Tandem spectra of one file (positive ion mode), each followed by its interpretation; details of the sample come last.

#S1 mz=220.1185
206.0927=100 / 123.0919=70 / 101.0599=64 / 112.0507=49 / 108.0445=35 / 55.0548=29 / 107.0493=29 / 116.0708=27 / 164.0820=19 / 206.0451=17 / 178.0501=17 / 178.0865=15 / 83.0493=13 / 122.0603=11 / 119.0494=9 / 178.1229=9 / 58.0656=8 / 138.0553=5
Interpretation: Ion formula probably C9H18NO5+. This scan alone may not settle the call. RT = 0.5 min

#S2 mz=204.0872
130.0502=100 (C5H8NO3+) / 158.1177=72 / 84.0446=36 (C4H6NO+) / 148.0607=30 (C5H10NO4+) / 102.0551=26 (C4H8NO2+) / 90.0551=20 (C3H8NO2+) / 144.0658=17 (C6H10NO3+) / 138.0553=16 (C7H8NO2+) / 81.0337=15 (C5H5O+) / 128.1073=14 / 86.0966=14 (C5H12N+) / 96.0445=13 (C5H6NO+) / 123.0807=13 / 169.0862=13 / 109.0650=12 (C7H9O+) / 187.0970=11 / 98.0966=11 (C6H12N+) / 142.1230=10
Interpretation: Tentatively 2-(propanoylamino)pentanedioic acid, CCC(=O)NC(CCC(=O)O)C(=O)O or a related isomer (C8H13NO5, [M+H]+). Likely class: Carboxylic acids and derivatives. RT = 0.5 min.
Possible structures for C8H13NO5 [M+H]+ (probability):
  2-(propanoylamino)pentanedioic acid, CCC(=O)NC(CCC(=O)O)C(=O)O 0.41
  not listed 0.59

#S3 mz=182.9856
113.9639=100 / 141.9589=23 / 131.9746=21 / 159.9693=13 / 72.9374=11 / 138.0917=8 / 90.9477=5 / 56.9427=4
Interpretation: Reads as inorganic or metal-containing ion. RT = 0.7 min

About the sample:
Source: Homo sapiens
Instrument: Q Exactive
Study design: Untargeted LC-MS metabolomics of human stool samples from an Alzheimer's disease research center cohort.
Material: stool
Title: U19 Stanford ADRC Samples
Repository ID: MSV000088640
